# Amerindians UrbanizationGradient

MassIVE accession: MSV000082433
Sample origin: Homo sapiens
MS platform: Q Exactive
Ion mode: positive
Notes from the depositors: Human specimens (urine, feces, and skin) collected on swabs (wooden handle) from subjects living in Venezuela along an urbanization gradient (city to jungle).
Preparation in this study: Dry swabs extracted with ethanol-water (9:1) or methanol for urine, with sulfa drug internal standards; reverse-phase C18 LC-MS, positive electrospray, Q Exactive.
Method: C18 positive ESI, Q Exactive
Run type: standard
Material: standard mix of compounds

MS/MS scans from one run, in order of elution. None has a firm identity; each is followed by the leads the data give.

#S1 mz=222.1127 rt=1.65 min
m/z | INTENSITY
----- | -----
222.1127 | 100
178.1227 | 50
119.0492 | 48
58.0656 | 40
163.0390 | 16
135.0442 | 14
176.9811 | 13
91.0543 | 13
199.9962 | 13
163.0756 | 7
Tentative composition C12H16NO3+. Estimated probability 0.77.
Peak assignments: 58.0656: C3H8N+ | 91.0543: C7H7+ | 119.0492: C8H7O+ | 135.0442: C8H7O2+ | 163.0390: C9H7O3+ | 163.0756: C10H11O2+ | 178.1227: C11H16NO+ | 222.1127: precursor

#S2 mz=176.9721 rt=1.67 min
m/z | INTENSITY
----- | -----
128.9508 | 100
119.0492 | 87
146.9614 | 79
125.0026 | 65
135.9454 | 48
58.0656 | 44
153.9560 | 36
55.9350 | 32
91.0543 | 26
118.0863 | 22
Reads as inorganic or metal-containing ion. Estimated probability 0.80.

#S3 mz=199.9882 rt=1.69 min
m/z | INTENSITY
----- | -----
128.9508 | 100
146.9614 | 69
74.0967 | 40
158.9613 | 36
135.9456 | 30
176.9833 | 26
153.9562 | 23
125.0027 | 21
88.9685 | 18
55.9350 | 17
Reads as inorganic or metal-containing ion. Estimated probability 0.80.

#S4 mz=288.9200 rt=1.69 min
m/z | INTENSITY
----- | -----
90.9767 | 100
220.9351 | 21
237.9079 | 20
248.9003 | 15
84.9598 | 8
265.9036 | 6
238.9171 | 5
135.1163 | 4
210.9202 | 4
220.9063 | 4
Reads as inorganic or metal-containing ion. Estimated probability 0.80.

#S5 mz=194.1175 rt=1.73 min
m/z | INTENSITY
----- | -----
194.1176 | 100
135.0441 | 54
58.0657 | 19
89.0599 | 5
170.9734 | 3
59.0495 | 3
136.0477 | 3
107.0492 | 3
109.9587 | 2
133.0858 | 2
[M]+ of C11H16NO2; best candidate, uncertain: (4-carboxyphenyl)methyl-trimethylazanium, C[N+](C)(C)Cc1ccc(C(=O)O)cc1. Estimated probability 0.56.
Candidates for C11H16NO2 [M]+, with the chance of each: (4-carboxyphenyl)methyl-trimethylazanium, C[N+](C)(C)Cc1ccc(C(=O)O)cc1: 0.56 | (3-carboxyphenyl)methyl-trimethylazanium, C[N+](C)(C)Cc1cccc(C(=O)O)c1: 0.06 | something else: 0.38
Peak assignments: 58.0657: C3H8N+ | 59.0495: C3H7O+ | 107.0492: C7H7O+ | 135.0441: C8H7O2+ | 194.1176: precursor

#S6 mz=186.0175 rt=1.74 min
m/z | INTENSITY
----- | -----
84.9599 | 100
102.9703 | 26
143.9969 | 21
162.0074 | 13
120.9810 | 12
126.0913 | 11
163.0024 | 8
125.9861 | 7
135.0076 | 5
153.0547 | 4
Likely calcium adduct ion: CaC4H8N3O3+. Estimated probability 0.61.

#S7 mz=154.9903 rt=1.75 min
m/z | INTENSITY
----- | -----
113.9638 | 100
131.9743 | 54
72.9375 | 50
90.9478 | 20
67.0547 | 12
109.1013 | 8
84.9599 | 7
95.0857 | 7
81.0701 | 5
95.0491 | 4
Reads as inorganic or metal-containing ion. Estimated probability 0.80.

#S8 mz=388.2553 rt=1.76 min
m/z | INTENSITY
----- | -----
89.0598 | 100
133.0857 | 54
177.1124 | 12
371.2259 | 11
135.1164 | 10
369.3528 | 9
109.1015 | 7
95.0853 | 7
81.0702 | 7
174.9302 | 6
[M+NH4]+ of C16H34O9, probably Octaethylene glycol, OCCOCCOCCOCCOCCOCCOCCOCCO. Class: Organooxygen compounds. Estimated probability 0.88.
Candidates for C16H34O9 [M+NH4]+, with the chance of each: Octaethylene glycol, OCCOCCOCCOCCOCCOCCOCCOCCO: 0.88 | something else: 0.12
Peak assignments: 81.0702: C6H9+ | 89.0598: C4H9O2+ (*CCOCCO) | 95.0853: C7H11+ | 109.1015: C8H13+ | 133.0857: C6H13O3+ (*CCOCCOCCO) | 135.1164: C10H15+ | 177.1124: C8H17O4+ (*CCOCCOCCOCCO) | 371.2259: C16H35O9+

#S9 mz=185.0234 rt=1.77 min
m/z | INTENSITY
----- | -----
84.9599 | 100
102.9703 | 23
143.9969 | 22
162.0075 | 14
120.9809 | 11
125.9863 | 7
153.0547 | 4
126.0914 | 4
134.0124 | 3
Likely calcium adduct ion: CaC5H9N2O3+. Estimated probability 0.93.

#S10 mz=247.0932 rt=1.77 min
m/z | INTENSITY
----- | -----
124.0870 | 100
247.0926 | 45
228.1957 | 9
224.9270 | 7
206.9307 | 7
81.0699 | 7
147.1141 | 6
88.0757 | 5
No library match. Formula: undetermined. Fragments with one fitting formula: 88.0757 C4H10NO+, 81.0699 C6H9+.

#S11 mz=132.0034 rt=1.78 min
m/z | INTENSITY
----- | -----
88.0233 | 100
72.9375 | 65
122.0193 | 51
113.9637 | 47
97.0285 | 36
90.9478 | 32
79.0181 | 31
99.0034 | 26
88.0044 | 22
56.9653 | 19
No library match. Formula: undetermined.

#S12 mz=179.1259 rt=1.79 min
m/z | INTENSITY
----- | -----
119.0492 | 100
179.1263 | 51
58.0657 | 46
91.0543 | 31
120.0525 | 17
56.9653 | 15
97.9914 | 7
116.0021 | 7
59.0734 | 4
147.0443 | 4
The ion is C11H16NO+. What was isolated is the M+1 isotope of that ion. Estimated probability 0.98.

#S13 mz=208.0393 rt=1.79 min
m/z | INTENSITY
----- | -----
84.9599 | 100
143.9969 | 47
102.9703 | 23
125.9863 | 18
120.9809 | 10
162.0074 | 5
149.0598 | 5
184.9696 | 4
Likely calcium adduct ion: CaC7H10N3O2+. Estimated probability 0.80.

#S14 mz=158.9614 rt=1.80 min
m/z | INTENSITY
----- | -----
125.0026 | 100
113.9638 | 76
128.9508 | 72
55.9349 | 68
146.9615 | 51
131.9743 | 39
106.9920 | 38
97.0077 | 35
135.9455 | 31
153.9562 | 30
Reads as inorganic or metal-containing ion. Estimated probability 0.80.

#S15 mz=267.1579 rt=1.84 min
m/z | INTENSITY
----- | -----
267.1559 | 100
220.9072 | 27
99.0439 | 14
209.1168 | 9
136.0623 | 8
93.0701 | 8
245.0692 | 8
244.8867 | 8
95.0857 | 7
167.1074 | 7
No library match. Formula: undetermined. Fragments with one fitting formula: 95.0857 C7H11+, 93.0701 C7H9+.

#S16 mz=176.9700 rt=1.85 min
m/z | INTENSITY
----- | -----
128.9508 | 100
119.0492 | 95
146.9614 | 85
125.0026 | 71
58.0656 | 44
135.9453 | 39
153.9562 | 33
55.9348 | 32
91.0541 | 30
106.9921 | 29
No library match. Formula: undetermined.

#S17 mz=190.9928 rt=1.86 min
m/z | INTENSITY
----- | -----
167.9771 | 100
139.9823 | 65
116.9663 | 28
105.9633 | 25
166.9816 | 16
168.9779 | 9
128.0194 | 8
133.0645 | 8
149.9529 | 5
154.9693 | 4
Reads as inorganic or metal-containing ion. Estimated probability 0.80.

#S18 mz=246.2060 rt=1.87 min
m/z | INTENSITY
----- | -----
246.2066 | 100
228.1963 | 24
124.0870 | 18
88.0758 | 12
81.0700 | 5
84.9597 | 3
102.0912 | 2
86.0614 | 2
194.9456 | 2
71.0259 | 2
Tentative composition C13H28NO3+. Estimated probability 0.87.
Peak assignments: 81.0700: C6H9+ | 88.0758: C4H10NO+ | 102.0912: C5H12NO+ | 228.1963: C13H26NO2+ | 246.2066: precursor

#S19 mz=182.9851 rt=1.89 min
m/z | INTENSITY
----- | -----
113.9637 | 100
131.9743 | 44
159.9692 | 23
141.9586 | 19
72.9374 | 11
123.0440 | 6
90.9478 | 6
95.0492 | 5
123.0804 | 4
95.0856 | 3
Reads as inorganic or metal-containing ion. Estimated probability 0.80.

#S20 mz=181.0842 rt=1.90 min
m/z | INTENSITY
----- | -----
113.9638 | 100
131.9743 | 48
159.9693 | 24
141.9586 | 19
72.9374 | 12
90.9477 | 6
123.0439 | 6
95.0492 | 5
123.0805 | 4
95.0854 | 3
Reads as inorganic or metal-containing ion. Estimated probability 0.80.

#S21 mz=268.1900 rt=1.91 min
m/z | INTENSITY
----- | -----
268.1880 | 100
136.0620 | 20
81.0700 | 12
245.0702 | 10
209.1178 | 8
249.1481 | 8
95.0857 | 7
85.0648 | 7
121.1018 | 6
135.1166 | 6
Tentative composition C13H27NNaO3+. Another ion of the same compound would help confirm this.

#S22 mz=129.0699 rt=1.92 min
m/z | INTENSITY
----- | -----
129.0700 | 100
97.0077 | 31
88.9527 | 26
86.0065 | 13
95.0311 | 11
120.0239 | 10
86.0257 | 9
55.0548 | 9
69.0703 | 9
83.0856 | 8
Tentative composition C10H9+.

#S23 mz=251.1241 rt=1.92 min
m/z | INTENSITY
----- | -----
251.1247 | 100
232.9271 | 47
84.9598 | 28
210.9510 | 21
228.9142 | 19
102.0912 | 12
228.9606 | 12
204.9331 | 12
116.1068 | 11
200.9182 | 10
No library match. Formula: undetermined.

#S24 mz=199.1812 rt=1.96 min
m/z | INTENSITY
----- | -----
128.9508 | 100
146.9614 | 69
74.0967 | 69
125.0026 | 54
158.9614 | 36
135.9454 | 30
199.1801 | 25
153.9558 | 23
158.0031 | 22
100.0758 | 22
Tentative composition C11H23N2O+. A better scan would help confirm this. Much of the strong signal is not assigned to this ion.

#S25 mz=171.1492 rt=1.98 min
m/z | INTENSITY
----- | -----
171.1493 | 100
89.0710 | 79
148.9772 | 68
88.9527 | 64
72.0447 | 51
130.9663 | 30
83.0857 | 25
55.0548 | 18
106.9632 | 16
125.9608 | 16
The ion is C9H19N2O+.

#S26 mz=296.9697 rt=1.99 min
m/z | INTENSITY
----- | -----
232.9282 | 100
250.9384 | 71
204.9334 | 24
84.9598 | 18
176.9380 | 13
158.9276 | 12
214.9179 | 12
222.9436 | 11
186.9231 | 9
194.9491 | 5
Reads as inorganic or metal-containing ion. Estimated probability 0.80.

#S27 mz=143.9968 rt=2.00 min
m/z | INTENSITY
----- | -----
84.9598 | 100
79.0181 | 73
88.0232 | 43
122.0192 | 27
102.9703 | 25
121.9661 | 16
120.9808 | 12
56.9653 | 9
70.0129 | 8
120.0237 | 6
Reads as inorganic or metal-containing ion. A better scan would help confirm this. Estimated probability 0.77.

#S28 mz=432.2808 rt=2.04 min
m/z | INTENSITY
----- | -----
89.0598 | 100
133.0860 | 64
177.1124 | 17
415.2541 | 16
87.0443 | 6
[M+NH4]+ of C18H38O10, probably Nonaethylene glycol, OCCOCCOCCOCCOCCOCCOCCOCCOCCO. Class: Organooxygen compounds. Estimated probability 0.88.
Candidates for C18H38O10 [M+NH4]+, with the chance of each: Nonaethylene glycol, OCCOCCOCCOCCOCCOCCOCCOCCOCCO: 0.88 | something else: 0.12
Peak assignments: 87.0443: C4H7O2+ | 89.0598: C4H9O2+ (*CCOCCO) | 133.0860: C6H13O3+ (*CCOCCOCCO) | 177.1124: C8H17O4+ (*CCOCCOCCOCCO) | 415.2541: C18H39O10+

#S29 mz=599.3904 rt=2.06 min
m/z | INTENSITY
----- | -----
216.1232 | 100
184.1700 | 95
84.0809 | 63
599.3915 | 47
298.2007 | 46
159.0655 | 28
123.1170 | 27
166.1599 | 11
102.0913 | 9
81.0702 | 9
Tentative composition C31H55N2O9+. Estimated probability 0.67.
Peak assignments: 81.0702: C6H9+ | 84.0809: C5H10N+ | 102.0913: C5H12NO+ | 123.1170: C9H15+ | 159.0655: C7H11O4+ | 166.1599: C11H20N+ | 184.1700: C11H22NO+ | 216.1232: C10H18NO4+ | 298.2007: C16H28NO4+ | 599.3915: precursor

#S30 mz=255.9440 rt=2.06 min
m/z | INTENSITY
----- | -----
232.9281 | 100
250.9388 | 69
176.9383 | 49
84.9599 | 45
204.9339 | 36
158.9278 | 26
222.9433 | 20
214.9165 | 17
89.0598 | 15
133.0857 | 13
Reads as inorganic or metal-containing ion. Estimated probability 0.80.

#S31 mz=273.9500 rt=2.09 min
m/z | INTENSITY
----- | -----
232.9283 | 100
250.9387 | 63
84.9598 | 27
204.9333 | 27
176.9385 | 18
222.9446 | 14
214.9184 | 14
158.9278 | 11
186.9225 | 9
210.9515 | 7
Reads as inorganic or metal-containing ion. Estimated probability 0.80.

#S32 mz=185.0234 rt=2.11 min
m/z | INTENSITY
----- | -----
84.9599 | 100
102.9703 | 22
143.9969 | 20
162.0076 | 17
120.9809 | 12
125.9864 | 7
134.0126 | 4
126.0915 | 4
Likely calcium adduct ion: CaC5H9N2O3+. Estimated probability 0.93.

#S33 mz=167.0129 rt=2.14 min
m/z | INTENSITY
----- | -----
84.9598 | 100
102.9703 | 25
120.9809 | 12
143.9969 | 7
Likely calcium adduct ion: CaC5H7N2O2+. Estimated probability 0.89.

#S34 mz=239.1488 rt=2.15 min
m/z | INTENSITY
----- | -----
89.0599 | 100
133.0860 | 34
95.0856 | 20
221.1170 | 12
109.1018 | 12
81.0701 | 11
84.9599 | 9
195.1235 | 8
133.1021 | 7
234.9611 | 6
[M+H]+ of C10H22O6, probably pentaethylene glycol, OCCOCCOCCOCCOCCO. Estimated probability 0.72.
Candidates for C10H22O6 [M+H]+, with the chance of each: pentaethylene glycol, OCCOCCOCCOCCOCCO: 0.72 | something else: 0.28
Peak assignments: 81.0701: C6H9+ | 89.0599: C4H9O2+ (*CCOCCO) | 95.0856: C7H11+ | 109.1018: C8H13+ | 133.0860: C6H13O3+ (*CCOCCOCCO) | 195.1235: C8H19O5+
